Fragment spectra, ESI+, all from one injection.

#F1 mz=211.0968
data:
- [87.0481, 7.28]
- [94.0752, 7.75]
- [97.1006, 7.39, "C7H13+"]
- [105.0090, 7.75]
- [105.0320, 24.41, "C7H5O+"]
- [111.0733, 11.51]
- [123.0454, 8.33, "C7H7O2+ (C4H8O2 lost)"]
- [129.0632, 7.39]
- [135.0791, 10.21, "C9H11O+ (C2H4O3 lost)"]
- [135.1224, 7.28]
- [147.1149, 12.09]
- [149.0610, 100.00, "C9H9O2+ (C2H6O2 lost)"]
- [150.0466, 6.69]
- [155.0890, 7.04]
- [175.0756, 7.51, "C11H11O2+ (2 H2O lost)"]
- [175.1158, 24.65]
- [193.1160, 54.57]
- [194.1562, 6.58]
-> Tentative composition C11H15O4+. (p = 0.57). Observed at 4.4 min.
Chance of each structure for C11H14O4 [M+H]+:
  0.19 2-(2-Hydroxyethoxy)ethyl benzoate, O=C(OCCOCCO)c1ccccc1
  0.81 none of these

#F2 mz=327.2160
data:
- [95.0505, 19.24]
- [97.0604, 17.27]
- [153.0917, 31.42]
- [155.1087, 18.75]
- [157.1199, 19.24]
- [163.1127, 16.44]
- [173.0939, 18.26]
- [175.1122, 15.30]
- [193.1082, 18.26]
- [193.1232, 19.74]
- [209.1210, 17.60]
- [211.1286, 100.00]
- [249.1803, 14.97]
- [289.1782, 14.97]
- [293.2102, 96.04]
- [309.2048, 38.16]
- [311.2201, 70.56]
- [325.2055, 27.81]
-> Tentative composition C18H31O5+. This scan alone may not settle the call. Observed at 4.4 min.

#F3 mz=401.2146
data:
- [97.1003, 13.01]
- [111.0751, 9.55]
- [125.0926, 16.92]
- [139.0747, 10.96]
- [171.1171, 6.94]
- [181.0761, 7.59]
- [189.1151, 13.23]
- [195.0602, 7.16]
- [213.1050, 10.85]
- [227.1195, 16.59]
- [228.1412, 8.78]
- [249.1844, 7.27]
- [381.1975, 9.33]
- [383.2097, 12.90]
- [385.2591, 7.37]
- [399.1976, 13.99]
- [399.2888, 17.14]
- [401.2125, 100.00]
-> Tentative composition C20H33O8+. Another ion of the same compound would help confirm this. Observed at 4.1 min.

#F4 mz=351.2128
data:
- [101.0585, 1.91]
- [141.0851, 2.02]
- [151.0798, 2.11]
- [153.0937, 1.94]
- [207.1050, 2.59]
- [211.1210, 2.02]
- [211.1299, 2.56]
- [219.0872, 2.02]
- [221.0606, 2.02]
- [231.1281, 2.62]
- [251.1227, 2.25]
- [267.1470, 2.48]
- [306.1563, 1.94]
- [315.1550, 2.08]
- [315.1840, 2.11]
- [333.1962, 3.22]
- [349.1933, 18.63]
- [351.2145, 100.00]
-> Tentative composition C20H31O5+. This scan alone may not settle the call. Observed at 4.4 min.

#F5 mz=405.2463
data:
- [163.0773, 4.90]
- [171.0988, 17.09]
- [189.1119, 28.15, "C9H17O4+"]
- [199.1300, 4.56]
- [217.1429, 100.00, "C11H21O4+"]
- [218.1463, 12.08]
- [227.0957, 4.79]
- [227.1255, 16.87, "C12H19O4+"]
- [245.0859, 8.15]
- [245.1377, 93.90, "C12H21O5+"]
- [246.1390, 16.75]
- [369.2245, 18.18, "C20H33O6+ (2 H2O lost)"]
- [370.1884, 7.29]
- [387.2339, 92.24, "C20H35O7+ (H2O lost)"]
- [388.2346, 17.43]
- [389.2793, 5.01]
- [403.1648, 9.40]
- [403.2007, 9.06]
-> Tentative composition C20H37O8+. Observed at 4.1 min.

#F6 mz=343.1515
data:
- [105.0023, 5.90]
- [105.0342, 28.47, "C7H5O+"]
- [109.0943, 2.37]
- [137.0558, 2.71]
- [153.0969, 2.49]
- [155.1072, 2.82]
- [163.0750, 100.00, "C10H11O2+"]
- [163.1186, 2.49]
- [164.0799, 12.06]
- [171.1068, 2.56]
- [177.0586, 2.60]
- [265.1575, 3.15]
- [283.0338, 2.78]
- [305.1842, 4.19]
- [324.1833, 2.78]
- [325.1580, 2.56]
- [341.1982, 6.30]
- [341.2383, 6.27]
-> Tentatively Di(propylene glycol) dibenzoate, CC(COCC(C)OC(=O)c1ccccc1)OC(=O)c1ccccc1 (C20H22O5, [M+H]+). This scan alone may not settle the call. (p = 0.50). Observed at 4.3 min.
Chance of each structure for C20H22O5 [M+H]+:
  0.50 Di(propylene glycol) dibenzoate, CC(COCC(C)OC(=O)c1ccccc1)OC(=O)c1ccccc1
  0.07 2-(2-benzoyloxypropoxy)propyl benzoate, CC(COC(=O)c1ccccc1)OCC(C)OC(=O)c1ccccc1
  0.06 3-(3-benzoyloxypropoxy)propyl benzoate, O=C(OCCCOCCCOC(=O)c1ccccc1)c1ccccc1
  0.37 none of these

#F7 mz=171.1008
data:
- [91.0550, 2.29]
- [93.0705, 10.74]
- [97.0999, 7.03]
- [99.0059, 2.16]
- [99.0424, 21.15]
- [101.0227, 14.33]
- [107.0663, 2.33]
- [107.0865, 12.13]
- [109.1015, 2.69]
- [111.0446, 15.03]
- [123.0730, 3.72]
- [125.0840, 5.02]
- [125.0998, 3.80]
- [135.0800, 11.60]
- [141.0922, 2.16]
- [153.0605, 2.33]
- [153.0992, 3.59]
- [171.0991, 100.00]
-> Mass differences fit 2 H2O to 135.0800, CH2O2 + H2O to 107.0865, C2H2O3 to 97.0999. Formula candidates: C9H15O3+, score 0.70. Under C9H15O3+: peaks explained: 141.0922 C8H13O2+, 135.0800 C9H11O+, 111.0446 C6H7O2+, 109.1015 C8H13+, 107.0865 C8H11+, 101.0227 C4H5O3+, 99.0424 C5H7O2+, 97.0999 C7H13+, 93.0705 C7H9+, 91.0550 C7H7+. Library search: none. Observed at 4.0 min.

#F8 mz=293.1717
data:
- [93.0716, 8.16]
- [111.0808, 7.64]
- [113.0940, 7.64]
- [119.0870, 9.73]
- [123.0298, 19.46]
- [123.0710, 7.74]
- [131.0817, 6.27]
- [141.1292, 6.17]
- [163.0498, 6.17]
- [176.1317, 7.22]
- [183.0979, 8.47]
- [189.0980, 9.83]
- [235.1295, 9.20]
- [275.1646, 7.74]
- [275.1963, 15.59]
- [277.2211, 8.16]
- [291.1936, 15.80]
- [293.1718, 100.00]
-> Tentative composition C17H25O4+. This scan alone may not settle the call. Observed at 4.3 min.

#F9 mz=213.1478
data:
- [91.0522, 6.40]
- [93.0677, 12.05]
- [95.0855, 8.61, "C7H11+"]
- [107.0843, 7.60, "C8H11+"]
- [111.0820, 6.82, "C7H11O+"]
- [113.0590, 4.94, "C6H9O2+"]
- [117.0739, 4.49]
- [131.0905, 5.10]
- [149.1085, 5.88]
- [149.1294, 29.71]
- [150.1408, 6.63]
- [159.1158, 19.57, "C12H15+ (3 H2O lost)"]
- [160.1248, 4.45]
- [167.1358, 5.52]
- [177.1275, 25.54, "C12H17O+ (2 H2O lost)"]
- [195.1366, 100.00, "C12H19O2+ (H2O lost)"]
- [196.1387, 15.64]
- [213.1465, 33.08, "C12H21O3+ (precursor)"]
-> Likely formula C12H20O3 ([M+H]+, ion C12H21O3+). (p = 0.81). Observed at 4.2 min.
Chance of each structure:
  0.17 Dodecanedioic acid, O=C(O)CCCCCCCCCCC(=O)O as [M+H-H2O]+
  0.05 oxacyclotridecane-2,9-dione, O=C1CCCCCCC(=O)OCCCC1 as [M+H]+
  0.78 none of these

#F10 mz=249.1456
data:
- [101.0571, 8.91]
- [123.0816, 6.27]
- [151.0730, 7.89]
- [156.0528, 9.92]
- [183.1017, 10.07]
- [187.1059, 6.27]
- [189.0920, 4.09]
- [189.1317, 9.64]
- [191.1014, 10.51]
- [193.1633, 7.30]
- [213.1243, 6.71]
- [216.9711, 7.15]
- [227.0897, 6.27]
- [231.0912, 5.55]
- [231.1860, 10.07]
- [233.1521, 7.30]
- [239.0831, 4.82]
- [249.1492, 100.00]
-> Tentative composition C15H21O3+. This scan alone may not settle the call. Observed at 4.3 min.

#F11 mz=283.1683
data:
- [85.1007, 3.19]
- [107.0134, 2.84]
- [107.0505, 100.00, "C7H7O+"]
- [108.0530, 14.55]
- [121.1001, 2.93]
- [133.0440, 4.74]
- [147.0785, 7.19]
- [167.0680, 3.10]
- [189.1026, 11.19]
- [189.1263, 27.69, "C13H17O+ (C6H6O lost)"]
- [190.1048, 4.09]
- [190.1350, 8.35]
- [191.1491, 2.93]
- [213.0885, 3.27]
- [265.1580, 6.84, "C19H21O+ (H2O lost)"]
- [265.2535, 7.75]
- [281.2160, 3.57]
- [283.1695, 66.16, "C19H23O2+ (precursor)"]
-> Ion formula C19H23O2+; adduct and structure open. This scan alone may not settle the call. (p = 0.91). Observed at 4.3 min.

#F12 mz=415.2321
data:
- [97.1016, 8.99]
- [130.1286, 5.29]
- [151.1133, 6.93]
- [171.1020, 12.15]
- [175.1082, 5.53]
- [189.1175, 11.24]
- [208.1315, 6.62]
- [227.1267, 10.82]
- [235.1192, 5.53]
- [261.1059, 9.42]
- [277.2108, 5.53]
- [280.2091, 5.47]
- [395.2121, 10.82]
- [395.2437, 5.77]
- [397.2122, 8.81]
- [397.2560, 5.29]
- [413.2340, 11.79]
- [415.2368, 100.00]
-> Tentative composition C21H35O8+. Another ion of the same compound would help confirm this. Observed at 4.3 min.

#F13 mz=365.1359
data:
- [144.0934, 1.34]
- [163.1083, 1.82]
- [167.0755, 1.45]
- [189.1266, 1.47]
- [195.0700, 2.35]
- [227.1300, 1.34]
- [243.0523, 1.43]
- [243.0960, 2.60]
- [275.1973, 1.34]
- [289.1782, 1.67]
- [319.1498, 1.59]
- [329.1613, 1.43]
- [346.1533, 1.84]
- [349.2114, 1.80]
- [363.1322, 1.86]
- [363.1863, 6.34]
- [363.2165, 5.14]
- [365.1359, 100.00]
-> Tentative composition C20H22NaO5+. Another ion of the same compound would help confirm this. Observed at 4.3 min.

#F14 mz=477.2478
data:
- [99.0843, 2.92]
- [105.0352, 12.37, "C7H5O+"]
- [117.0926, 20.73, "C6H13O2+"]
- [151.1131, 2.49]
- [163.0746, 97.75, "C10H11O2+"]
- [164.0763, 7.98]
- [165.0876, 2.49]
- [183.1059, 2.95]
- [213.1058, 4.13]
- [227.1252, 2.49]
- [231.1181, 2.58]
- [239.1252, 100.00]
- [240.1279, 17.59]
- [261.1061, 5.72]
- [262.1082, 2.61]
- [457.2489, 5.07]
- [459.2494, 3.70]
- [475.2475, 9.57]
-> Likely formula C13H18O4 ([2M+H]+, ion C26H37O8+). Class: Benzene and substituted derivatives. Another ion of the same compound would help confirm this. (p = 0.87). Observed at 4.1 min.

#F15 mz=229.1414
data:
- [81.0332, 5.58, "C5H5O+"]
- [83.0415, 3.42]
- [97.1010, 4.86, "C7H13+"]
- [101.0993, 6.21]
- [103.0725, 5.49]
- [121.1021, 4.05, "C9H13+"]
- [125.0926, 4.23]
- [149.0548, 3.60]
- [154.0901, 6.21]
- [162.9830, 4.05]
- [165.1324, 5.85]
- [193.0793, 3.78]
- [193.1203, 26.10, "C12H17O2+ (2 H2O lost)"]
- [211.0789, 8.19]
- [211.1330, 100.00, "C12H19O3+ (H2O lost)"]
- [212.1070, 5.76]
- [212.1340, 20.07]
- [213.1402, 3.96]
-> Ion formula C12H21O4+; adduct and structure open. This scan alone may not settle the call. (p = 0.96). Observed at 4.4 min.

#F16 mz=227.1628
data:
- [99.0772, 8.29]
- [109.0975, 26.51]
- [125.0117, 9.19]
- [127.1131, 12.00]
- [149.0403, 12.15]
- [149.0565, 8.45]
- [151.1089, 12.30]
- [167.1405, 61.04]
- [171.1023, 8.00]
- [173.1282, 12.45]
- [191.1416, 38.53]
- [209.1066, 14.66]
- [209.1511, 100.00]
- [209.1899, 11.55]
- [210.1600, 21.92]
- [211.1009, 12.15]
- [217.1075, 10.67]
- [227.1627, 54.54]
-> Tentative composition C13H23O3+. Observed at 4.2 min.

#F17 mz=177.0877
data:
- [95.0862, 23.16, "C7H11+ (C2H3NaO2 lost)"]
- [101.0582, 16.14, "C5H9O2+ (C4H5Na lost)"]
- [149.1273, 11.23]
- [153.0040, 3.86]
- [177.0896, 100.00, "C9H14NaO2+ (precursor)"]
-> Likely formula C9H14O2 ([M+Na]+, ion C9H14NaO2+). Another ion of the same compound would help confirm this. (p = 0.77). Observed at 4.3 min.

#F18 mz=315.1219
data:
- [99.0736, 2.22]
- [105.0331, 11.47, "C7H5O+"]
- [121.1036, 3.66]
- [148.9986, 2.94]
- [149.0269, 4.77]
- [149.0593, 100.00, "C9H9O2+"]
- [150.0614, 9.51]
- [167.1397, 2.33]
- [173.1199, 2.86]
- [189.1050, 2.33]
- [200.1605, 3.10]
- [261.1881, 2.44]
- [277.2160, 10.30]
- [278.2053, 5.25]
- [295.1895, 4.35]
- [295.2260, 7.12]
- [296.2298, 6.60]
- [297.2148, 3.47]
-> [M+H]+ of C18H18O5; a weak lead is Diethylene glycol dibenzoate, O=C(OCCOCCOC(=O)c1ccccc1)c1ccccc1 or something close to it. This scan alone may not settle the call. (p = 0.52). Observed at 4.2 min.
Chance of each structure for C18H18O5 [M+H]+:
  0.44 Diethylene glycol dibenzoate, O=C(OCCOCCOC(=O)c1ccccc1)c1ccccc1
  0.56 none of these

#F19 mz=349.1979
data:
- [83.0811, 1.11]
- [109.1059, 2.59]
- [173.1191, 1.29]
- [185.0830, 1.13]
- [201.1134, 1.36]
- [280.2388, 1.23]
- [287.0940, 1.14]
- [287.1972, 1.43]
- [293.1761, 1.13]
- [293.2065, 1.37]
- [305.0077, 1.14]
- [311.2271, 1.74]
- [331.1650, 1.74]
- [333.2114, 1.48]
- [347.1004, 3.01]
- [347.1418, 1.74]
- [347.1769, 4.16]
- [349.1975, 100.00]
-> Formula: undetermined. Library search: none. Observed at 4.1 min.

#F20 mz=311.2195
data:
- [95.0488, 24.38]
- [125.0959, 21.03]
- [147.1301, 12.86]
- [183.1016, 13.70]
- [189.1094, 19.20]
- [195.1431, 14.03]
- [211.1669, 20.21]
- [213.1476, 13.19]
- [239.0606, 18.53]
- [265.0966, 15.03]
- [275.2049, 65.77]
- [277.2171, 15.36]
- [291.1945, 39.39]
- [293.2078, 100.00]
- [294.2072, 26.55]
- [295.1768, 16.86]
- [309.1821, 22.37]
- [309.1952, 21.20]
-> Ion formula C18H31O4+; adduct and structure open. This scan alone may not settle the call. Some main peaks are unassigned, so the spectrum may be mixed. Observed at 4.4 min.

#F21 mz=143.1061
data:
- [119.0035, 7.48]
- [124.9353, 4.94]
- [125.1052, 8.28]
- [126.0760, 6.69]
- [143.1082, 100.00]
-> Tentative composition C8H15O2+. This scan alone may not settle the call. Observed at 4.4 min.

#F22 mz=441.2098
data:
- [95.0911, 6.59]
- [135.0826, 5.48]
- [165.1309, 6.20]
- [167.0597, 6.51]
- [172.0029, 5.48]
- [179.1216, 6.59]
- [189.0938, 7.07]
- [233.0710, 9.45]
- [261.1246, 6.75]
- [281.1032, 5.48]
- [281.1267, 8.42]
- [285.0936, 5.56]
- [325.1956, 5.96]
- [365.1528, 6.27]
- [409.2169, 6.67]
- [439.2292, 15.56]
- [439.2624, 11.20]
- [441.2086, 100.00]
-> Tentative composition C20H34NaO9+. Another ion of the same compound would help confirm this. Observed at 4.1 min.

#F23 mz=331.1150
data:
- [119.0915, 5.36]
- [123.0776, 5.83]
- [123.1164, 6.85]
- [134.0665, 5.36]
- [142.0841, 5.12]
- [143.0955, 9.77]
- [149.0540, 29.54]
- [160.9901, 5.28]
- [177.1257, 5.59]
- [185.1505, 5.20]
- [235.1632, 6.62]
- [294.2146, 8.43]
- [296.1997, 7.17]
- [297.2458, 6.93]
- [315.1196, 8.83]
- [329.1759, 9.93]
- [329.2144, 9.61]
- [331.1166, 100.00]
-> Tentative composition C18H19O6+. This scan alone may not settle the call. Observed at 4.3 min.

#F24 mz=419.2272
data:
- [125.0957, 6.44, "C8H13O+"]
- [157.0882, 4.61]
- [171.0986, 10.00]
- [175.0672, 5.62]
- [175.0962, 7.12, "C8H15O4+"]
- [189.1079, 9.52]
- [213.1112, 47.61, "C11H17O4+"]
- [214.1109, 5.91]
- [227.1271, 60.69, "C12H19O4+"]
- [228.1312, 11.87]
- [231.1222, 33.54, "C11H19O5+"]
- [245.1340, 26.49]
- [261.1054, 7.67]
- [383.2024, 17.97, "C20H31O7+ (2 H2O lost)"]
- [384.2151, 4.89]
- [401.2183, 100.00, "C20H33O8+ (H2O lost)"]
- [402.2147, 18.71]
- [417.2003, 4.20]
-> Tentative composition C20H35O9+. Observed at 4.1 min.

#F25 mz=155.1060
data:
- [93.0722, 2.38]
- [95.0626, 5.84]
- [95.0832, 6.79]
- [99.0541, 6.79]
- [105.0400, 7.98]
- [109.1018, 100.00, "C8H13+ (CH2O2 lost)"]
- [110.1070, 19.19]
- [131.9768, 4.53]
- [137.0908, 10.25]
- [138.1082, 1.79]
- [153.0718, 5.24]
- [155.1070, 73.19, "C9H15O2+ (precursor)"]
-> Likely formula C9H14O2 ([M+H]+, ion C9H15O2+). This scan alone may not settle the call. (p = 0.84). Observed at 4.3 min.

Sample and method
Organism: Homo sapiens
Acquired on: maXis
Preparation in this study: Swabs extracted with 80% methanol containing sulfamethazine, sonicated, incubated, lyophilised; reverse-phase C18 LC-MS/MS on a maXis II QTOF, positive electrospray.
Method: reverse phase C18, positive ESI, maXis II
Material: skin swab
Treatment: decomposition of donor body outdoors
Clinical group: deceased
Extract: 80% methanol
Study: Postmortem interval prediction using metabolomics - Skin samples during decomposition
